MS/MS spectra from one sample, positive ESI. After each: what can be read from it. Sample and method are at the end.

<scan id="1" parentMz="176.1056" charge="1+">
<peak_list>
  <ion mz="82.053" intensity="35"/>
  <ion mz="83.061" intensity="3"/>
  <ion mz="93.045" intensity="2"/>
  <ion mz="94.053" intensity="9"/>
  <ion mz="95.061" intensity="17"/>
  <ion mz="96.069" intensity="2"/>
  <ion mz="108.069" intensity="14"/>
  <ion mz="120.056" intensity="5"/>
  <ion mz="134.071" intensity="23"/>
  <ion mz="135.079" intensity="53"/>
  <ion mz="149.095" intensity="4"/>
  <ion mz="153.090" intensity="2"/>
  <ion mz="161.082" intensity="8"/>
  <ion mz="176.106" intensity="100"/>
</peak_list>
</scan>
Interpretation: Small ions: 161.082 C8H9N4+, 134.071 C7H8N3+, 120.056 C6H6N3+. It comes off at 3 s.

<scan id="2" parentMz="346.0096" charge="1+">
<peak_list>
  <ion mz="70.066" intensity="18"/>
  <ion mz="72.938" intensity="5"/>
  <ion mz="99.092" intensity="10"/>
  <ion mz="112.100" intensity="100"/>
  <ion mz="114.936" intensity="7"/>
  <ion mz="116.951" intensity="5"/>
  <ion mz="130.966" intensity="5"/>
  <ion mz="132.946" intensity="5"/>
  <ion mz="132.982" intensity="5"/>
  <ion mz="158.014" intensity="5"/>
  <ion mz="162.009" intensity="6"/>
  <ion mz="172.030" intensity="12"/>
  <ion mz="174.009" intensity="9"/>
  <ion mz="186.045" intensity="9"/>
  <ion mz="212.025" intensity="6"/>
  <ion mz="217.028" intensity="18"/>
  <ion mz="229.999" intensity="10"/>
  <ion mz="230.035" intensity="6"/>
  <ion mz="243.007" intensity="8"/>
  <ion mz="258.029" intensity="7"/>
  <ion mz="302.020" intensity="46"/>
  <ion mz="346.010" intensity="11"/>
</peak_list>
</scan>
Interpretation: Neutral losses: CO2 to 302.020. Small ions: 99.092 C5H11N2+, 70.066 C4H8N+. Commonly read as 70.066 (proline immonium), though other structures fit. It comes off at 19 s.

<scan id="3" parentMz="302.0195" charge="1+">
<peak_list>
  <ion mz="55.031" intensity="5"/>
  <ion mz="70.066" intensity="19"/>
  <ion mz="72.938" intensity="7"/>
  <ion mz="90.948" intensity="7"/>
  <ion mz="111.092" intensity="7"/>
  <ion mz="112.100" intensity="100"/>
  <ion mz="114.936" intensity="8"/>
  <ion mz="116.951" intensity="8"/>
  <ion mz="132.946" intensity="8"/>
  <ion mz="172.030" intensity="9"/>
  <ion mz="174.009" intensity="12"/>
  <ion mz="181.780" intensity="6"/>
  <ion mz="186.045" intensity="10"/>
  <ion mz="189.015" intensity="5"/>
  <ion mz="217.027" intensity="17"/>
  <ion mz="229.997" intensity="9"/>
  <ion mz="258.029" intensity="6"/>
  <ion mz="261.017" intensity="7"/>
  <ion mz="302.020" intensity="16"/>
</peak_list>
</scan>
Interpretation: Small ions: 70.066 C4H8N+. Commonly read as 70.066 (proline immonium), though other structures fit. It comes off at 21 s.

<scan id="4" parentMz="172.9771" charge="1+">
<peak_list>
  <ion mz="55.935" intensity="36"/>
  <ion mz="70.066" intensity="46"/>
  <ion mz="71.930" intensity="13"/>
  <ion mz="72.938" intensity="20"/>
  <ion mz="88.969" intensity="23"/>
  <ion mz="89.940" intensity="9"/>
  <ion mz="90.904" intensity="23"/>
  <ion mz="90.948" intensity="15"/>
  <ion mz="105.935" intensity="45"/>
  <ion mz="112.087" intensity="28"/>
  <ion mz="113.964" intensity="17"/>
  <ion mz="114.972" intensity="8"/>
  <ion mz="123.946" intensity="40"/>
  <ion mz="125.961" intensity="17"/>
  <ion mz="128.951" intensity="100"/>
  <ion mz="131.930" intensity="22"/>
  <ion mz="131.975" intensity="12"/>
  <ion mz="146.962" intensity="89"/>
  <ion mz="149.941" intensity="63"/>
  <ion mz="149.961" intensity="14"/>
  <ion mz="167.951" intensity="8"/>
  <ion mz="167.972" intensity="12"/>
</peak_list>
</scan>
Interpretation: Likely inorganic or metal-containing ion. (p = 0.80). It comes off at 21 s.

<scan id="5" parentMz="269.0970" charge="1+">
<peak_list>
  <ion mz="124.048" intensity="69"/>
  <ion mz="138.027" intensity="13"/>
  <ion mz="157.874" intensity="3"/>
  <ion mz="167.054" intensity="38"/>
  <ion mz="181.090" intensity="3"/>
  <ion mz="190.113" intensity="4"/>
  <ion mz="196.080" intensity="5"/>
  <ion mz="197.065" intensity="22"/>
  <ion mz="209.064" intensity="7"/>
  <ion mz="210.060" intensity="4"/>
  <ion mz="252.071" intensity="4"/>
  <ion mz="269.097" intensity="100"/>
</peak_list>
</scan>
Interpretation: Tentative composition C7H14N6NaO4+. (p = 0.75). It comes off at 22 s.
Ranked candidates for C7H14N6O4 [M+Na]+: N-carbamoyl-3,3-bis(carbamoylamino)butanamide, CC(CC(=O)NC(N)=O)(NC(N)=O)NC(N)=O: 0.12; not listed: 0.88
Assigned peaks: m/z 124.048 C3H7N3NaO+; m/z 138.027 C3H5N3NaO2+; m/z 167.054 C4H8N4NaO2+; m/z 196.080 C5H11N5NaO2+ (C2H3NO2 lost); m/z 197.065 C5H10N4NaO3+ (C2H4N2O lost); m/z 209.064 C6H10N4NaO3+ (CH4N2O lost); m/z 210.060 C5H9N5NaO3+ (C2H5NO lost); m/z 252.071 C7H11N5NaO4+ (NH3 lost); m/z 269.097 C7H14N6NaO4+ (precursor)

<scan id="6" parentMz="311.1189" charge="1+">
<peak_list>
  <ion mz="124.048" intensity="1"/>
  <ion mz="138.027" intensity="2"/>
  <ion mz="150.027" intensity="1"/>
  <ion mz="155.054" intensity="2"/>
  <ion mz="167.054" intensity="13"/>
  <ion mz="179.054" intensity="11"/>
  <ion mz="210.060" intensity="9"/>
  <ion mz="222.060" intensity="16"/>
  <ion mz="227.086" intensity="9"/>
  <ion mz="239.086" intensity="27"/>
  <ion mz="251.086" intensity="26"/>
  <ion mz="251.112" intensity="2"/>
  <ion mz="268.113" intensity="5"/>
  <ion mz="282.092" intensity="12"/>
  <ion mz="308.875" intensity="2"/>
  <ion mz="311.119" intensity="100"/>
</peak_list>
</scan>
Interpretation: Tentative composition C8H16N8NaO4+. (p = 0.59). It comes off at 24 s.
Ranked candidates for C8H16N8O4 [M+Na]+: O=C1NCNC(=O)NCNC(=O)NCNC(=O)NCN1 (in silico): 0.17; not listed: 0.83
Assigned peaks: m/z 124.048 C3H7N3NaO+; m/z 138.027 C3H5N3NaO2+; m/z 150.027 C4H5N3NaO2+; m/z 167.054 C4H8N4NaO2+; m/z 179.054 C5H8N4NaO2+; m/z 210.060 C5H9N5NaO3+; m/z 222.060 C6H9N5NaO3+ (C2H7N3O lost); m/z 239.086 C6H12N6NaO3+ (C2H4N2O lost); m/z 251.086 C7H12N6NaO3+ (CH4N2O lost); m/z 268.113 C7H15N7NaO3+ (HNCO lost); m/z 282.092 C7H13N7NaO4+ (CH3N lost); m/z 311.119 C8H16N8NaO4+ (precursor)

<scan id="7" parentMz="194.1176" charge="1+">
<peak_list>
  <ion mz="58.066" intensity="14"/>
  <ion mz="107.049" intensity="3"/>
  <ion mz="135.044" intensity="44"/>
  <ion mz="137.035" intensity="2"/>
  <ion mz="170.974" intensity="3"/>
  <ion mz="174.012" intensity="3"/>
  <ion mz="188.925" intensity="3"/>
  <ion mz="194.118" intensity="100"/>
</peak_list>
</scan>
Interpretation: Tentatively (4-carboxyphenyl)methyl-trimethylazanium, C[N+](C)(C)Cc1ccc(C(=O)O)cc1 (C11H16NO2, [M]+). (p = 0.57). It comes off at 26 s.
Ranked candidates for C11H16NO2 [M]+: (4-carboxyphenyl)methyl-trimethylazanium, C[N+](C)(C)Cc1ccc(C(=O)O)cc1: 0.57; (3-carboxyphenyl)methyl-trimethylazanium, C[N+](C)(C)Cc1cccc(C(=O)O)c1: 0.06; not listed: 0.37
Assigned peaks: m/z 58.066 C3H8N+; m/z 107.049 C7H7O+ (C4H9NO lost); m/z 135.044 C8H7O2+ (C3H9N lost); m/z 194.118 C11H16NO2+ (precursor)

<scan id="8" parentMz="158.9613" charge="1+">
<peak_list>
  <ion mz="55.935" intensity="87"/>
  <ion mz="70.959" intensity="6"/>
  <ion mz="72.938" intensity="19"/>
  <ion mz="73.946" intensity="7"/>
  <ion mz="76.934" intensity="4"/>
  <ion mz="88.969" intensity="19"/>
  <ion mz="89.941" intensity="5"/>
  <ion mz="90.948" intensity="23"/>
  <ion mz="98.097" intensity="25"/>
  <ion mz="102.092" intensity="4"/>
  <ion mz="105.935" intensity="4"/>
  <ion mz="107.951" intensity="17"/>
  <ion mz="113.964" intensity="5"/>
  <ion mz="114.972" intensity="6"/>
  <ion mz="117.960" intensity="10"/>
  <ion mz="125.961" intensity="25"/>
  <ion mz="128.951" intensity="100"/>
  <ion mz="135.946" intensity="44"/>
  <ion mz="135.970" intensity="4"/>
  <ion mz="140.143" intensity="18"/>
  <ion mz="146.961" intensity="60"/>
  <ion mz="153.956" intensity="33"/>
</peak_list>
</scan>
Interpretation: Likely inorganic or metal-containing ion. (p = 0.80). It comes off at 30 s.

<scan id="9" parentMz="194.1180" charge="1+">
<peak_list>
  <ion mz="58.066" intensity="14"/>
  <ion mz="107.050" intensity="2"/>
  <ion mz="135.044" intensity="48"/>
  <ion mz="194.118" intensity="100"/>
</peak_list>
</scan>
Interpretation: Tentatively (4-carboxyphenyl)methyl-trimethylazanium, C[N+](C)(C)Cc1ccc(C(=O)O)cc1 (C11H16NO2, [M]+). (p = 0.58). It comes off at 56 s.
Ranked candidates for C11H16NO2 [M]+: (4-carboxyphenyl)methyl-trimethylazanium, C[N+](C)(C)Cc1ccc(C(=O)O)cc1: 0.58; (3-carboxyphenyl)methyl-trimethylazanium, C[N+](C)(C)Cc1cccc(C(=O)O)c1: 0.06; not listed: 0.36
Assigned peaks: m/z 58.066 C3H8N+; m/z 107.050 C7H7O+ (C4H9NO lost); m/z 135.044 C8H7O2+ (C3H9N lost); m/z 194.118 C11H16NO2+ (precursor)

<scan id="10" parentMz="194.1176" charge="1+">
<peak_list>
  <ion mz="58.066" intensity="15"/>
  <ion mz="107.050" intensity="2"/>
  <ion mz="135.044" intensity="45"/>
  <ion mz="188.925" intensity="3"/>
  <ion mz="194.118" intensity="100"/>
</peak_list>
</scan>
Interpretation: Tentatively (4-carboxyphenyl)methyl-trimethylazanium, C[N+](C)(C)Cc1ccc(C(=O)O)cc1 (C11H16NO2, [M]+). (p = 0.58). It comes off at 87 s.
Ranked candidates for C11H16NO2 [M]+: (4-carboxyphenyl)methyl-trimethylazanium, C[N+](C)(C)Cc1ccc(C(=O)O)cc1: 0.58; (3-carboxyphenyl)methyl-trimethylazanium, C[N+](C)(C)Cc1cccc(C(=O)O)c1: 0.06; not listed: 0.36
Assigned peaks: m/z 58.066 C3H8N+; m/z 107.050 C7H7O+ (C4H9NO lost); m/z 135.044 C8H7O2+ (C3H9N lost); m/z 194.118 C11H16NO2+ (precursor)

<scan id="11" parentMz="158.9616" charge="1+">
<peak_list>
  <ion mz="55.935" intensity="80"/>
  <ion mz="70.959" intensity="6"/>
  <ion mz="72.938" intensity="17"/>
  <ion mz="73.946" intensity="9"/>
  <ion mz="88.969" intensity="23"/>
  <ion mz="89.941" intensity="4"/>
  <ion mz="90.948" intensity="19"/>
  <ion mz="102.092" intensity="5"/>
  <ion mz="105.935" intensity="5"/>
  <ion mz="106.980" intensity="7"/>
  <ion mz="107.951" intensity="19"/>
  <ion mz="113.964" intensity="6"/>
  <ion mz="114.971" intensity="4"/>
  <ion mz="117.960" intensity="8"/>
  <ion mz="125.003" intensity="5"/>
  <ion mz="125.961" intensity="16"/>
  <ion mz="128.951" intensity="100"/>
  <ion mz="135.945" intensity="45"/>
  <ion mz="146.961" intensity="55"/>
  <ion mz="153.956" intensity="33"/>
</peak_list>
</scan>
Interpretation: Likely inorganic or metal-containing ion. (p = 0.80). It comes off at 91 s.

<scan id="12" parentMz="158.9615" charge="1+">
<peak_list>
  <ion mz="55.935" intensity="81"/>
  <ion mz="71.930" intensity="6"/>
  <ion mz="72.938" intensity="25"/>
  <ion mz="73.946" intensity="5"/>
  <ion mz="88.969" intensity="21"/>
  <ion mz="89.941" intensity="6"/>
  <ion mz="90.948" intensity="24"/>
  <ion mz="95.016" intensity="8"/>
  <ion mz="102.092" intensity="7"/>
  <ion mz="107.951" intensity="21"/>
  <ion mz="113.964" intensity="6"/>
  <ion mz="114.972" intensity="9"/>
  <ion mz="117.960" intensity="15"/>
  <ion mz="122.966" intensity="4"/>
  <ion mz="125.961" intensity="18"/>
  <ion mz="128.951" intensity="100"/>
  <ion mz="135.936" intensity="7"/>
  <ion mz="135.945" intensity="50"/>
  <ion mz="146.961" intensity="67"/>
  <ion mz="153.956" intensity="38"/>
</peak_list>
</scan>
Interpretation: Likely inorganic or metal-containing ion. (p = 0.80). It comes off at 119 s.

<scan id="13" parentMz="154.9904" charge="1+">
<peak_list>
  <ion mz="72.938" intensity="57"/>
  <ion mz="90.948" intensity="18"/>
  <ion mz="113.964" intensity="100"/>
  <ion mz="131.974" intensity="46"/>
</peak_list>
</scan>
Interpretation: Likely inorganic or metal-containing ion. (p = 0.80). It comes off at 119 s.

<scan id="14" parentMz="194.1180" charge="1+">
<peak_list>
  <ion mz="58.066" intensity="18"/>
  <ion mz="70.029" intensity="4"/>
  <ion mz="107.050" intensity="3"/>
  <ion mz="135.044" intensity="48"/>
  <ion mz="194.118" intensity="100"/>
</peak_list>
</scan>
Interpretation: Tentatively (4-carboxyphenyl)methyl-trimethylazanium, C[N+](C)(C)Cc1ccc(C(=O)O)cc1 (C11H16NO2, [M]+). (p = 0.57). It comes off at 133 s.
Ranked candidates for C11H16NO2 [M]+: (4-carboxyphenyl)methyl-trimethylazanium, C[N+](C)(C)Cc1ccc(C(=O)O)cc1: 0.57; (3-carboxyphenyl)methyl-trimethylazanium, C[N+](C)(C)Cc1cccc(C(=O)O)c1: 0.06; not listed: 0.37
Assigned peaks: m/z 58.066 C3H8N+; m/z 70.029 C3H4NO+; m/z 107.050 C7H7O+ (C4H9NO lost); m/z 135.044 C8H7O2+ (C3H9N lost); m/z 194.118 C11H16NO2+ (precursor)

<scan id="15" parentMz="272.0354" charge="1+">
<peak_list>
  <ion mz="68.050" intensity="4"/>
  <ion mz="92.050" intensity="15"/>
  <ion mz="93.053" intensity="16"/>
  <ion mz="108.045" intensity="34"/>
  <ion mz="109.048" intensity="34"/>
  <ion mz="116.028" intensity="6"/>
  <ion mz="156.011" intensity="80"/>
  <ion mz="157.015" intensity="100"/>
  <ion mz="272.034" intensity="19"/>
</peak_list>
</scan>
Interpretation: Tentative composition C12H11NNaO3S+. It comes off at 139 s.

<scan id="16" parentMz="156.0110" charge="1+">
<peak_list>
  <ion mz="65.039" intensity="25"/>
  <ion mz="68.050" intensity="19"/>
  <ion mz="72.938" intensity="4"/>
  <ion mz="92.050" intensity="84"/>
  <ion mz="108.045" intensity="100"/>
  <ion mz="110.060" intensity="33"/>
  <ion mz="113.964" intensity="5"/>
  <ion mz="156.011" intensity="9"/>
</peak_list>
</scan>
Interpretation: Likely Sulfanilic acid, Nc1ccc(S(=O)(=O)O)cc1 (C6H7NO3S, [M+H-H2O]+). Likely class: Benzene and substituted derivatives. (p = 0.86). It comes off at 140 s.
Ranked candidates for C6H7NO3S [M+H-H2O]+: Sulfanilic acid, Nc1ccc(S(=O)(=O)O)cc1: 0.86; not listed: 0.14
Assigned peaks: m/z 65.039 C5H5+ (CHNO2S lost); m/z 68.050 C4H6N+ (C2O2S lost); m/z 92.050 C6H6N+ (O2S lost); m/z 108.045 C6H6NO+ (OS lost); m/z 113.964 C3NO2S+ (C3H6 lost); m/z 156.011 C6H6NO2S+ (precursor)

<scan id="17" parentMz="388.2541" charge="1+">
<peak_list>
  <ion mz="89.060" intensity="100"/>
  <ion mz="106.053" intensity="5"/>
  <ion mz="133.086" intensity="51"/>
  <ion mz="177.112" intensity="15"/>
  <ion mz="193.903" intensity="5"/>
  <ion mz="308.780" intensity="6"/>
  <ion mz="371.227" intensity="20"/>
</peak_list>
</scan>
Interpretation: Likely Octaethylene glycol, OCCOCCOCCOCCOCCOCCOCCOCCO (C16H34O9, [M+NH4]+). (p = 0.89). It comes off at 140 s.
Ranked candidates for C16H34O9 [M+NH4]+: Octaethylene glycol, OCCOCCOCCOCCOCCOCCOCCOCCO: 0.89; not listed: 0.11
Assigned peaks: m/z 89.060 C4H9O2+; m/z 133.086 C6H13O3+; m/z 177.112 C8H17O4+

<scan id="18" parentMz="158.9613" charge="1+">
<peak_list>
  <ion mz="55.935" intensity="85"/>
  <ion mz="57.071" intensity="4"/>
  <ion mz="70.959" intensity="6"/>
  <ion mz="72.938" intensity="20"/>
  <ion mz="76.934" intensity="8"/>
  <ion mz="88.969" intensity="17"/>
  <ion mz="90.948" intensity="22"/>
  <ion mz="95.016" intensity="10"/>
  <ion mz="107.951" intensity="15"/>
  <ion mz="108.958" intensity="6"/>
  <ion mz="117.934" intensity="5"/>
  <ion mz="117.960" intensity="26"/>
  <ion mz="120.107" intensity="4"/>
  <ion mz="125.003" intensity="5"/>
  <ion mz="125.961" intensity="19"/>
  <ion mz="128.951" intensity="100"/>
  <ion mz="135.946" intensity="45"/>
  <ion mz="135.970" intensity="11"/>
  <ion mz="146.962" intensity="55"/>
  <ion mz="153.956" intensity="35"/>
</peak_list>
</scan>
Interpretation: Likely inorganic or metal-containing ion. (p = 0.80). It comes off at 141 s.

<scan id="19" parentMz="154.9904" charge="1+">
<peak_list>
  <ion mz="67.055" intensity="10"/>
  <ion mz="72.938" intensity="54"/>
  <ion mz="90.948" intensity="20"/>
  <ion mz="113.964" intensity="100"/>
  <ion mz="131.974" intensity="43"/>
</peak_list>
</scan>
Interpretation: Likely inorganic or metal-containing ion. (p = 0.80). It comes off at 147 s.

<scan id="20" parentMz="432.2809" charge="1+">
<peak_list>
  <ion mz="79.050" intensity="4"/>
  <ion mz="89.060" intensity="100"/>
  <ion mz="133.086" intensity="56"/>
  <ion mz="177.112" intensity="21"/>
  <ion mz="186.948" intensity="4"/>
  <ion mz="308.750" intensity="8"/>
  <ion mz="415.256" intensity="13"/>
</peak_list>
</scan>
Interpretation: Likely Nonaethylene glycol, OCCOCCOCCOCCOCCOCCOCCOCCOCCO (C18H38O10, [M+NH4]+). (p = 0.87). It comes off at 149 s.
Ranked candidates for C18H38O10 [M+NH4]+: Nonaethylene glycol, OCCOCCOCCOCCOCCOCCOCCOCCOCCO: 0.87; not listed: 0.13
Assigned peaks: m/z 89.060 C4H9O2+; m/z 133.086 C6H13O3+; m/z 177.112 C8H17O4+; m/z 415.256 C18H39O10+ (NH3 lost)

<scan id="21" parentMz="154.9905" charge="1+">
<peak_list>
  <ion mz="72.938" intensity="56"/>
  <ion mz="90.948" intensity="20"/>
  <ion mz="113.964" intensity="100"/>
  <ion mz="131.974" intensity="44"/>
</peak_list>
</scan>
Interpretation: Likely inorganic or metal-containing ion. (p = 0.80). It comes off at 177 s.

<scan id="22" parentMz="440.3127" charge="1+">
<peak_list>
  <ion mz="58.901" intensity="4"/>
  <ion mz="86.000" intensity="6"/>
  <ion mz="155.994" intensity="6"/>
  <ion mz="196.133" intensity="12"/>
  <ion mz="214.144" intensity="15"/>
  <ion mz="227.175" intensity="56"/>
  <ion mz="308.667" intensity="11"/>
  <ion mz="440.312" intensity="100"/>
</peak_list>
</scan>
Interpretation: Candidate ion formulas, none certain: C23H42N3O5+ 0.34. It comes off at 180 s.

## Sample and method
Instrument: Q Exactive
Sample metadata: run type: blank; method: C18 reverse phase, ESI positive, Q Exactive
Title: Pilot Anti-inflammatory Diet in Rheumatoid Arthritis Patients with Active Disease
